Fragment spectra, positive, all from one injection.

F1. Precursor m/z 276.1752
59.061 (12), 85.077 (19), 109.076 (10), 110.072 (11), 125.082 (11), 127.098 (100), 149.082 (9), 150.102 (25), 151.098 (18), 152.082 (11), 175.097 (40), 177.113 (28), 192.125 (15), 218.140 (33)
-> Small ions: 85.077 C4H9N2+, 59.061 C2H7N2+. RT 11.5 min.

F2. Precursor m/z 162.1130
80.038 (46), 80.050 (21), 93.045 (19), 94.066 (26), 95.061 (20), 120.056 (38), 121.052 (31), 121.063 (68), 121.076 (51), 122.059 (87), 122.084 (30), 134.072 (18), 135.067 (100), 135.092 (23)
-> Tentative composition C7H16NO3+. This spectrum alone may not be enough to confirm it. Some main peaks are unassigned, so the spectrum may be mixed. RT 11.5 min.

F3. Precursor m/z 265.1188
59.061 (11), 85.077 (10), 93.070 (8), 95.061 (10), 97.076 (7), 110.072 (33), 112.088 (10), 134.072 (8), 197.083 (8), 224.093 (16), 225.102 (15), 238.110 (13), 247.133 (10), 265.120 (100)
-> Tentative composition C13H17N2O4+. This scan alone may not settle the call. Estimated probability 0.75. RT 11.5 min.
Fragment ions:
59.061 C2H7N2+
85.077 C4H9N2+
93.070 C7H9+
95.061 C5H7N2+
97.076 C5H9N2+
134.072 C9H10O+•
224.093 C11H14NO4+ loss of C2H3N
265.120 C13H17N2O4+ precursor

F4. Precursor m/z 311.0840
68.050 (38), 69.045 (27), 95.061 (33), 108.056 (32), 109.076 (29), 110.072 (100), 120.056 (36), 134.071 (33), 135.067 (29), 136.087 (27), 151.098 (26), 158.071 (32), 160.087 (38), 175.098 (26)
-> Small ions: 109.076 C6H9N2+, 95.061 C5H7N2+, 69.045 C3H5N2+, 68.050 C4H6N+. RT 11.5 min.

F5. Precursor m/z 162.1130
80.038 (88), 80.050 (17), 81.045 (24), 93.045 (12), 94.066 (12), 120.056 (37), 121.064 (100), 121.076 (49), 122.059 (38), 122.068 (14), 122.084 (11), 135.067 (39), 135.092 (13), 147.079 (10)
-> Tentative composition C7H16NO3+. This spectrum alone may not be enough to confirm it. Some main peaks are unassigned, so the spectrum may be mixed. RT 11.5 min.

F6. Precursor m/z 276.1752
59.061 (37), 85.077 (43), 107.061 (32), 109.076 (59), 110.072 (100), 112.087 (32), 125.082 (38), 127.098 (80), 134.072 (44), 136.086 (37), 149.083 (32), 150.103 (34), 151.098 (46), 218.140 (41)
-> Small ions: 85.077 C4H9N2+, 59.061 C2H7N2+. RT 11.5 min.

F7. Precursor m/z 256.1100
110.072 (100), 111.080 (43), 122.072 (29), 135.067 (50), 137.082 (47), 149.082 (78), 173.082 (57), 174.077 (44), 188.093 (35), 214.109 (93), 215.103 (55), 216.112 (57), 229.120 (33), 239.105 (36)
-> Probably not a sample metabolite as such: magnesium adduct ion, MgC18H16+. Estimated probability 0.51. RT 11.5 min.

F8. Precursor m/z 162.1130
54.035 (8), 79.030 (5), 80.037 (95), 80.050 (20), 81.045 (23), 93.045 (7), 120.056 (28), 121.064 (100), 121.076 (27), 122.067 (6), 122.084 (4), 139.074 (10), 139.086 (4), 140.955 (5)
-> Tentative composition C7H16NO3+. This spectrum alone may not be enough to confirm it. Some main peaks are unassigned, so the spectrum may be mixed. RT 11.5 min.

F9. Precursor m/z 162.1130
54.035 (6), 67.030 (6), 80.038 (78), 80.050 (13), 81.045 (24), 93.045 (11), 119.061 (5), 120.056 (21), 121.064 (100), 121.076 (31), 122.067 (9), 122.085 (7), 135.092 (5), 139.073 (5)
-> Tentative composition C7H16NO3+. This spectrum alone may not be enough to confirm it. Some main peaks are unassigned, so the spectrum may be mixed. RT 11.5 min.

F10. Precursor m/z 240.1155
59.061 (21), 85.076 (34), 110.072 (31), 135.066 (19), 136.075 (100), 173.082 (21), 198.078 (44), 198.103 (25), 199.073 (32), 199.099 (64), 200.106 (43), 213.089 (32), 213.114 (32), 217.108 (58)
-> Probably not a sample metabolite as such: calcium adduct ion, CaC10H20N2O2+. Estimated probability 0.65. RT 11.5 min.

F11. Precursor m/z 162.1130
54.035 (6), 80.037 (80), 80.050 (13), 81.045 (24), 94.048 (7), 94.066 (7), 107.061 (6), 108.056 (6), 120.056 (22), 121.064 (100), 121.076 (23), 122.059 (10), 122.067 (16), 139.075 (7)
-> Tentative composition C7H16NO3+. This spectrum alone may not be enough to confirm it. Some main peaks are unassigned, so the spectrum may be mixed. RT 11.6 min.

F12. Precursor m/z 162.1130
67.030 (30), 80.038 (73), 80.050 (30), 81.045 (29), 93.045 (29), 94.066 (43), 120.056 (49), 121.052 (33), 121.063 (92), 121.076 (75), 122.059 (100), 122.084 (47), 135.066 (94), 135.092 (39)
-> Tentative composition C7H16NO3+. This spectrum alone may not be enough to confirm it. Some main peaks are unassigned, so the spectrum may be mixed. RT 11.6 min.

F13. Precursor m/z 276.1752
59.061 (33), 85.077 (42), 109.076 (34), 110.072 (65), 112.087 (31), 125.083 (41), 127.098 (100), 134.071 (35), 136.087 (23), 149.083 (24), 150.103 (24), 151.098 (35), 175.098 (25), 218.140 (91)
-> Small ions: 85.077 C4H9N2+, 59.061 C2H7N2+. RT 11.6 min.

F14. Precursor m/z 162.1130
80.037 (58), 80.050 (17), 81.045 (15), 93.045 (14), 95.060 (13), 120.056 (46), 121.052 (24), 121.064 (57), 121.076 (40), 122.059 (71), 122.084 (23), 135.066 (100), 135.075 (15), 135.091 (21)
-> Tentative composition C7H16NO3+. This spectrum alone may not be enough to confirm it. Some main peaks are unassigned, so the spectrum may be mixed. RT 11.6 min.

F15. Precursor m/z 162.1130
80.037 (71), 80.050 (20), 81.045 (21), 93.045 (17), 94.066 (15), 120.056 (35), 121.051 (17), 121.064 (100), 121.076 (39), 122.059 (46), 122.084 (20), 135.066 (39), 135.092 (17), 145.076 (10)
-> Tentative composition C7H16NO3+. This spectrum alone may not be enough to confirm it. Some main peaks are unassigned, so the spectrum may be mixed. RT 11.6 min.

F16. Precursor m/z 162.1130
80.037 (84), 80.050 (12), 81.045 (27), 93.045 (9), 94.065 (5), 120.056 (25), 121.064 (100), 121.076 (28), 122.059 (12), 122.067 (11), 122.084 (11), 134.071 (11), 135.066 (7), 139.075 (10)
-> Tentative composition C7H16NO3+. This spectrum alone may not be enough to confirm it. Some main peaks are unassigned, so the spectrum may be mixed. RT 11.6 min.

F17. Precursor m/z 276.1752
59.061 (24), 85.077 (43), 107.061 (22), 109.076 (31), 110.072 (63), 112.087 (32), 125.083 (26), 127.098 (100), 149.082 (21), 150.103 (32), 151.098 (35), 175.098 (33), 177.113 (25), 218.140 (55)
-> Small ions: 85.077 C4H9N2+, 59.061 C2H7N2+. RT 11.6 min.

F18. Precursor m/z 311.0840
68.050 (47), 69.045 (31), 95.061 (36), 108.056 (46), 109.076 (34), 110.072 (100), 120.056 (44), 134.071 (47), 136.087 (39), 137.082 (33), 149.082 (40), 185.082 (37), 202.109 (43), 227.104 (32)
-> Small ions: 109.076 C6H9N2+, 95.061 C5H7N2+, 69.045 C3H5N2+, 68.050 C4H6N+. RT 11.6 min.

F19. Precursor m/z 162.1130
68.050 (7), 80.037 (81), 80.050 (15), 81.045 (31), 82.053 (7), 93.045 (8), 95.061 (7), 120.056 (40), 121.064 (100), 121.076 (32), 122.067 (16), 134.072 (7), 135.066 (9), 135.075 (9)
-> Tentative composition C7H16NO3+. This spectrum alone may not be enough to confirm it. Some main peaks are unassigned, so the spectrum may be mixed. RT 11.6 min.

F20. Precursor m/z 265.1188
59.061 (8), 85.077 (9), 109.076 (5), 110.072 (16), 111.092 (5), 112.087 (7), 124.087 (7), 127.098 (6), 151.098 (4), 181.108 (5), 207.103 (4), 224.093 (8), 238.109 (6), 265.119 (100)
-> Tentative composition C13H17N2O4+. This scan alone may not settle the call. Estimated probability 0.79. RT 11.6 min.
Fragment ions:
59.061 C2H7N2+
85.077 C4H9N2+
109.076 C6H9N2+
111.092 C6H11N2+
207.103 C12H15O3+ loss of CH2N2O
224.093 C11H14NO4+ loss of C2H3N
238.109 C12H16NO4+ loss of HCN
265.119 C13H17N2O4+ precursor

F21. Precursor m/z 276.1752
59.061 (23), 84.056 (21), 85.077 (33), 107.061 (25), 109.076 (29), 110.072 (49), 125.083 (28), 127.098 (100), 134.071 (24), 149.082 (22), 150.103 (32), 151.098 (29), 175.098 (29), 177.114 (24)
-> Small ions: 85.077 C4H9N2+, 59.061 C2H7N2+. RT 11.6 min.

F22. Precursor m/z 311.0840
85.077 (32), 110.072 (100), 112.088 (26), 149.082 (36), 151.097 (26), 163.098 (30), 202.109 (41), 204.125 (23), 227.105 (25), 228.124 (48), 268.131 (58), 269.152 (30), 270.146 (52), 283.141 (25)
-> Small ions: 85.077 C4H9N2+. RT 11.6 min.

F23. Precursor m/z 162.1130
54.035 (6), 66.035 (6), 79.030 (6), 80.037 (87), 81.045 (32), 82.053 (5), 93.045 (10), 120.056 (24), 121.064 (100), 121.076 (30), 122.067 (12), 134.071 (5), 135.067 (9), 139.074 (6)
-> Tentative composition C7H16NO3+. This spectrum alone may not be enough to confirm it. Some main peaks are unassigned, so the spectrum may be mixed. RT 11.6 min.

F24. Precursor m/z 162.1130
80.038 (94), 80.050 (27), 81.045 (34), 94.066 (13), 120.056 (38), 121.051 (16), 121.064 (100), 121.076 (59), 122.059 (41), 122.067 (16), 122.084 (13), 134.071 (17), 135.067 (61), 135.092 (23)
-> Tentative composition C7H16NO3+. This spectrum alone may not be enough to confirm it. RT 11.6 min.

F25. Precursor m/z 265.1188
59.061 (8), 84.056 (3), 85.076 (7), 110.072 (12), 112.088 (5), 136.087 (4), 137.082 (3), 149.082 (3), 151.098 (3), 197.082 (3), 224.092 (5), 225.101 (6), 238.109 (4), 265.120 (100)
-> Tentative composition C13H17N2O4+. Estimated probability 0.52. RT 11.6 min.
Fragment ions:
59.061 C2H7N2+
85.076 C4H9N2+
137.082 C5H13O4+
151.098 C9H13NO+•
197.082 C10H13O4+ loss of C3H4N2
224.092 C11H14NO4+ loss of C2H3N
238.109 C12H16NO4+ loss of HCN
265.120 C13H17N2O4+ precursor

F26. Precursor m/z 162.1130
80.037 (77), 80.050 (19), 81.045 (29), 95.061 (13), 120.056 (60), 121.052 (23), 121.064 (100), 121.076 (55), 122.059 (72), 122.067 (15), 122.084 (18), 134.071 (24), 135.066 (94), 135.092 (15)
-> Tentative composition C7H16NO3+. This spectrum alone may not be enough to confirm it. RT 11.6 min.

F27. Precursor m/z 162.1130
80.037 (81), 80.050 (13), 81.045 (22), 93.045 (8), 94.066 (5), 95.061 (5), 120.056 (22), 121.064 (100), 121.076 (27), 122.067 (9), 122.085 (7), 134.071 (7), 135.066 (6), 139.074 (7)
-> Tentative composition C7H16NO3+. This spectrum alone may not be enough to confirm it. Some main peaks are unassigned, so the spectrum may be mixed. RT 11.6 min.

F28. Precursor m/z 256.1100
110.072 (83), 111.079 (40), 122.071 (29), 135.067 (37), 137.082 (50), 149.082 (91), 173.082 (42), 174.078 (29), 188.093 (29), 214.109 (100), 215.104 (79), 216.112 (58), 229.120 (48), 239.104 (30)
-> Probably not a sample metabolite as such: magnesium adduct ion, MgC18H16+. Estimated probability 0.51. RT 11.7 min.

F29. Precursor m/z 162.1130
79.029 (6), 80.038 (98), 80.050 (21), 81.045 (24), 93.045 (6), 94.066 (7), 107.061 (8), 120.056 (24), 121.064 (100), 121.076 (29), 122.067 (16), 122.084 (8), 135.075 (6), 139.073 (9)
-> Tentative composition C7H16NO3+. This spectrum alone may not be enough to confirm it. Some main peaks are unassigned, so the spectrum may be mixed. RT 11.7 min.

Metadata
Source given for the study: chemicals
MS platform: Q Exactive Plus
Preparation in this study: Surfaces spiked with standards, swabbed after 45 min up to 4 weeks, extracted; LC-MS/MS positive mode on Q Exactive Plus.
Study design: Swab recovery of four drug and metabolite standards (carnitine, cyclobenzaprine, hydroxybupropion, phenylacetyl-L-glutamine) spiked onto metal, bench, glass and floor surfaces. Recovery is tested across spiking concentration and time before swabbing.
Sample metadata: dose: 10 uM; material: carnitine; time: 10080 min; setting: Floor surface
Study: Swabbing Project Massive Documents data
